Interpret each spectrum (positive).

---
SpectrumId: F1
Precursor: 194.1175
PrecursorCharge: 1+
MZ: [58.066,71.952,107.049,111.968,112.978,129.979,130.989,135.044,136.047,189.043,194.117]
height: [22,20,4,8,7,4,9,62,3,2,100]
assignment: ["C3H8N+ loss of C8H8O2",null,"C7H7O+ loss of C4H9NO",null,null,null,null,"C8H7O2+ loss of C3H9N",null,null,"precursor"]
ID: Ion C11H16NO2+, likely [M]+ of C11H16NO2; structure open. Retention time: 266 s.
Structure candidates for C11H16NO2 [M]+, most likely first: (4-carboxyphenyl)methyl-trimethylazanium, C[N+](C)(C)Cc1ccc(C(=O)O)cc1: 0.48 | (3-carboxyphenyl)methyl-trimethylazanium, C[N+](C)(C)Cc1cccc(C(=O)O)c1: 0.03 | none of these: 0.49

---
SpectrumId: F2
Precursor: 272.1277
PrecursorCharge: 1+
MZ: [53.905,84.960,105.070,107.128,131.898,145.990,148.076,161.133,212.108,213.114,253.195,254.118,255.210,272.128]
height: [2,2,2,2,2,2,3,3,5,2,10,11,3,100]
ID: Ion formula C16H18NO3+; adduct and structure open. Retention time: 269 s.

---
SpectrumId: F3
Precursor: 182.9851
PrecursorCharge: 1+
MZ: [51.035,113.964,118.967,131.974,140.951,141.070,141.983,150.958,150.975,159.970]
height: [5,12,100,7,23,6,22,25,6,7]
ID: Likely inorganic or metal-containing ion. Retention time: 269 s.

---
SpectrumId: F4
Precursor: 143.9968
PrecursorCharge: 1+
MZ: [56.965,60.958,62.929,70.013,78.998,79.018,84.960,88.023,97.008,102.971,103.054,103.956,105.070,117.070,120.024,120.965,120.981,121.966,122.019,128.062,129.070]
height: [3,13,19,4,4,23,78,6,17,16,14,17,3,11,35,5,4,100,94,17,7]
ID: Likely inorganic or metal-containing ion. A better scan would help confirm this. Retention time: 270 s.

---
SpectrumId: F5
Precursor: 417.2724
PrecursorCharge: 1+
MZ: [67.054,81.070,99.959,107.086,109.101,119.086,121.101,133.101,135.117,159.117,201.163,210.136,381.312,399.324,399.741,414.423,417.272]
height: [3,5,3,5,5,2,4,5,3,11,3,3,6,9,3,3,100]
assignment: ["C5H7+","C6H9+",null,"C8H11+","C8H13+","C9H11+","C9H13+","C10H13+","C10H15+","C12H15+",null,"C11H18N2O2+•",null,null,null,null,"precursor"]
ID: Ion C22H38N2NaO4+, likely [M+Na]+ of C22H38N2O4; structure open. Another ion of the same compound would help confirm this. Retention time: 272 s.

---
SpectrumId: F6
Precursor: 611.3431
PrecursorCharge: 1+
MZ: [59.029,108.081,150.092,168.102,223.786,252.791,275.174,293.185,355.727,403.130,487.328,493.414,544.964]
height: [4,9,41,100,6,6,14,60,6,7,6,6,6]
assignment: [null,"C7H10N+","C9H12NO+","C9H14NO2+",null,null,"C16H23N2O2+","C16H25N2O3+",null,null,"C27H43N4O4+ loss of C6H4O3",null,null]
ID: Ion C33H47N4O7+, likely [M+H]+ of C33H46N4O7; structure open. Likely class: Tetrapyrroles and derivatives. A better scan would help confirm this. Retention time: 272 s.

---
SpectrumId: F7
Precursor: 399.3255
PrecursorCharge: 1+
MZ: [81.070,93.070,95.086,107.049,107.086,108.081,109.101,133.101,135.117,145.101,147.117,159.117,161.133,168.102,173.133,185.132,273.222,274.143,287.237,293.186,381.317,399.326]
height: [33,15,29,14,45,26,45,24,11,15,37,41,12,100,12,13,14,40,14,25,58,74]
assignment: ["C6H9+","C7H9+","C7H11+","C7H7O+","C8H11+",null,"C8H13+","C10H13+","C10H15+","C11H13+","C11H15+","C12H15+","C12H17+",null,"C13H17+","C14H17+","C19H29O+ loss of C8H14O",null,"C20H31O+ loss of C7H12O",null,null,"precursor"]
ID: Ion formula C27H43O2+; adduct and structure open. Retention time: 273 s.

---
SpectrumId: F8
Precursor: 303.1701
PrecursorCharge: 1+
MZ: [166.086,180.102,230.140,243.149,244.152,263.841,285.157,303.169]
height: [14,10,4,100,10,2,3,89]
assignment: ["C9H12NO2+ loss of C8H11NO","C10H14NO2+ loss of C7H9NO",null,"C15H19N2O+ loss of C2H4O2",null,null,null,"precursor"]
ID: Tentatively CCC1=C(C)C(=O)NC1=Cc1[nH]c(C)c(CCC(=O)O)c1C or a related isomer (C17H22N2O3, [M+H]+). Likely class: Tetrapyrroles and derivatives. Retention time: 273 s.
Structure candidates for C17H22N2O3 [M+H]+, most likely first: CCC1=C(C)C(=O)NC1=Cc1[nH]c(C)c(CCC(=O)O)c1C: 0.29 | CCC1=C(CC)C(=Cc2[nH]cc(CCC(=O)O)c2C)NC1=O: 0.05 | CCC1=C(C)C(=O)NC1=Cc1cc(C)c(CCCC(=O)O)[nH]1: 0.04 | none of these: 0.62

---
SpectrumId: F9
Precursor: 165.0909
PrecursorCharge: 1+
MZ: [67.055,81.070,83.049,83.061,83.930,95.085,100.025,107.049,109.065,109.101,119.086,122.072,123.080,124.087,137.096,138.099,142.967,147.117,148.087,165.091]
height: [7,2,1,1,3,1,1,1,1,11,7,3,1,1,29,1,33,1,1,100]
assignment: ["C5H7+ loss of C5H6O2","C6H9+ loss of C4H4O2",null,null,null,null,null,null,null,"C8H13+ loss of C2O2","C9H11+ loss of CH2O2",null,null,null,"C9H13O+ loss of CO",null,null,null,null,"precursor"]
ID: Ion formula C10H13O2+; adduct and structure open. A better scan would help confirm this. Retention time: 274 s.

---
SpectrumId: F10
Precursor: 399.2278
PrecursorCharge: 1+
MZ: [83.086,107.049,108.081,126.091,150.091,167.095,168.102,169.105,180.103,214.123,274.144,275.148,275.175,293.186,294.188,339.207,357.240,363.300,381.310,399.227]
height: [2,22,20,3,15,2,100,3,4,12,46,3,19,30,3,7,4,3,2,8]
assignment: [null,"C7H7O+","C7H10N+",null,"C9H12NO+",null,"C9H14NO2+",null,null,"C14H16NO+ loss of C9H15NO3","C16H20NO3+ loss of C7H11NO",null,"C16H23N2O2+ loss of C7H8O2","C16H25N2O3+ loss of C7H6O",null,"C21H27N2O2+ loss of C2H4O2",null,null,null,"precursor"]
ID: Ion C23H31N2O4+, likely [M+H]+ of C23H30N2O4; structure open. Retention time: 276 s.

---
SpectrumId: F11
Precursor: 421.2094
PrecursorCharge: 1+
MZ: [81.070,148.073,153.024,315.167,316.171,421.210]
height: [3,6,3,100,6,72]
assignment: [null,"C7H11NNaO+",null,"C16H24N2NaO3+ loss of C7H6O",null,"precursor"]
ID: Ion C23H30N2NaO4+, likely [M+Na]+ of C23H30N2O4; structure open. Retention time: 276 s.

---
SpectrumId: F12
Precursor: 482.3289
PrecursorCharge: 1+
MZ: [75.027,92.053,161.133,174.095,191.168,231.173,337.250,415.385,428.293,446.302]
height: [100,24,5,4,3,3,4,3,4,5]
assignment: ["C3H7S+","C3H10NS+","C12H17+",null,null,null,null,null,null,null]
ID: Tentatively CSCCNC(=O)CCC(C)C1CCC2C3C(O)C(O)C4CC(O)CCC4(C)C3CCC12C or a related isomer (C27H47NO4S, [M+H]+). Likely class: Steroids and steroid derivatives. Retention time: 280 s.
Structure candidates for C27H47NO4S [M+H]+, most likely first: CSCCNC(=O)CCC(C)C1CCC2C3C(O)C(O)C4CC(O)CCC4(C)C3CCC12C: 0.41 | CSCCNC(=O)CCC(C)C1CCC2C3C(O)CC4CC(O)CCC4(C)C3CC(O)C12C: 0.23 | none of these: 0.36

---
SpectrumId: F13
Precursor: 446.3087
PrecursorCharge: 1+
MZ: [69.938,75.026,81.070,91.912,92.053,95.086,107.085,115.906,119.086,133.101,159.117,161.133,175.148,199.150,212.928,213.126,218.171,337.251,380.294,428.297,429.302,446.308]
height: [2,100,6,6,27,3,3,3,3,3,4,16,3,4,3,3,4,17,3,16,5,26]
assignment: [null,"C3H7S+","C6H9+",null,"C3H10NS+",null,null,null,null,null,"C12H15+","C12H17+",null,null,null,null,null,null,null,"C27H42NOS+ loss of H2O",null,"precursor"]
ID: Ion formula probably C27H44NO2S+. Retention time: 281 s.
Structure candidates for C27H45NO3S [M+H-H2O]+, most likely first: CSCCNC(=O)CCC(C)C1CCC2C3C(=O)CC4CC(O)CCC4(C)C3CCC12C (in silico): 0.14 | none of these: 0.86

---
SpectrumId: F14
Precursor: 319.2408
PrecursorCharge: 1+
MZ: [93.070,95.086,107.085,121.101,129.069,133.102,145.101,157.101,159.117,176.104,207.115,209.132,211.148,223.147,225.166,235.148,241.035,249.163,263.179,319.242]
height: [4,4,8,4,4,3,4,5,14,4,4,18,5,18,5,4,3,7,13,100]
assignment: ["C7H9+","C7H11+","C8H11+","C9H13+ loss of C15H18","C10H9+ loss of C14H22",null,"C11H13+ loss of C13H18","C12H13+ loss of C12H18","C12H15+ loss of C12H16",null,null,"C16H17+ loss of C8H14","C16H19+ loss of C8H12","C17H19+ loss of C7H12",null,"C18H19+ loss of C6H12",null,"C19H21+ loss of C5H10","C20H23+ loss of C4H8","precursor"]
ID: Ion formula probably C24H31+. Retention time: 282 s.

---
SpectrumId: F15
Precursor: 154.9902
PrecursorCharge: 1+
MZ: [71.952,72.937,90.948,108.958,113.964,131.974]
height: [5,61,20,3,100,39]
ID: Likely inorganic or metal-containing ion. Retention time: 285 s.

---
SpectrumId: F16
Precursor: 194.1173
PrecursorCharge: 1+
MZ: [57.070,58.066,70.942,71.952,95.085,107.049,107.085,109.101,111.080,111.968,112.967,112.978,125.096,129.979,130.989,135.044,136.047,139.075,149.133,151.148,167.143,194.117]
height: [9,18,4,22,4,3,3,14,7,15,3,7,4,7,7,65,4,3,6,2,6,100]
assignment: ["C4H9+ loss of C7H7NO2","C3H8N+ loss of C8H8O2",null,null,"C7H11+ loss of C4H5NO2","C7H7O+ loss of C4H9NO","C8H11+ loss of C3H5NO2","C8H13+ loss of C3H3NO2","C7H11O+ loss of C4H5NO",null,null,null,"C8H13O+ loss of C3H3NO",null,null,"C8H7O2+ loss of C3H9N",null,"C8H11O2+ loss of C3H5N",null,null,null,"precursor"]
ID: Ion C11H16NO2+, likely [M]+ of C11H16NO2; structure open. Retention time: 287 s.
Structure candidates for C11H16NO2 [M]+, most likely first: (4-carboxyphenyl)methyl-trimethylazanium, C[N+](C)(C)Cc1ccc(C(=O)O)cc1: 0.48 | (3-carboxyphenyl)methyl-trimethylazanium, C[N+](C)(C)Cc1cccc(C(=O)O)c1: 0.03 | none of these: 0.49

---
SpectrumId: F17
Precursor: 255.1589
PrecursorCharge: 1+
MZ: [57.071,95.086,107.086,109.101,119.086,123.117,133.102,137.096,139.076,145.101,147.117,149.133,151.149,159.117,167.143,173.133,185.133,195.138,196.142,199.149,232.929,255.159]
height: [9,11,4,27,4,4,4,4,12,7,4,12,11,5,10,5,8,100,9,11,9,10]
assignment: ["C4H9+ loss of C10H14O4","C7H11+ loss of C7H12O4","C8H11+ loss of C6H12O4","C8H13+ loss of C6H10O4",null,null,"C10H13+ loss of C4H10O4","C9H13O+ loss of C5H10O3","C8H11O2+ loss of C6H12O2","C11H13+ loss of C3H10O4",null,"C11H17+ loss of C3H6O4","C11H19+ loss of C3H4O4","C12H15+ loss of C2H8O4","C11H19O+ loss of C3H4O3","C13H17+ loss of CH6O4",null,"C12H19O2+ loss of C2H4O2",null,null,null,"precursor"]
ID: Ion C14H23O4+, likely [M+H]+ of C14H22O4; structure open. Retention time: 287 s.

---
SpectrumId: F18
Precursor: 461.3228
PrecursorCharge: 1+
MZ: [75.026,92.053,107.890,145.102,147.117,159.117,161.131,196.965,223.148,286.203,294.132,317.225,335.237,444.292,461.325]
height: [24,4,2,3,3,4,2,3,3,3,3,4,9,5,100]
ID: Low-mass fragments fit 159.117 C12H15+, 147.117 C11H15+. No confident formula. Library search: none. Retention time: 288 s.

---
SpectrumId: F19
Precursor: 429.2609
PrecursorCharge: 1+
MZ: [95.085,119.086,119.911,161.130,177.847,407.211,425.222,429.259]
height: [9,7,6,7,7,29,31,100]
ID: Ion formula probably C24H38NaO5+. A better scan would help confirm this. Retention time: 288 s.

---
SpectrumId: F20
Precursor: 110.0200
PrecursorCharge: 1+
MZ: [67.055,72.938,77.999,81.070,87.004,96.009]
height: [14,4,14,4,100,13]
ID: Likely magnesium adduct ion: MgC2H4N3O+. A better scan would help confirm this. Retention time: 290 s.

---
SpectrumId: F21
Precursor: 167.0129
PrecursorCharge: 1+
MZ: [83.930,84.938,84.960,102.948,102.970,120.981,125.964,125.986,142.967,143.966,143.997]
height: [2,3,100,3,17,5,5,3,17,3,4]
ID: Likely inorganic or metal-containing ion. Retention time: 291 s.

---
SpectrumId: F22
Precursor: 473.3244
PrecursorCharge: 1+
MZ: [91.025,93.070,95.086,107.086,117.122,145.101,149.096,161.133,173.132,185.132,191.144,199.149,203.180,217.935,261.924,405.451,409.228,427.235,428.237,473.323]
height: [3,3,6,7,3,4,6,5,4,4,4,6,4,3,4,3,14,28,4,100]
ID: Ion formula probably C29H45O5+. A better scan would help confirm this. Retention time: 294 s.

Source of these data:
Source: Rattus
Acquired on: Q Exactive
Preparation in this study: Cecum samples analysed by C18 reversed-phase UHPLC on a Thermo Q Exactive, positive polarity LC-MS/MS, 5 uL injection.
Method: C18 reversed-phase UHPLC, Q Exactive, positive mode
Material: cecum
Study: SEED - Rat Cecum
Tags: SEED, CMI, rat, cecum
Repository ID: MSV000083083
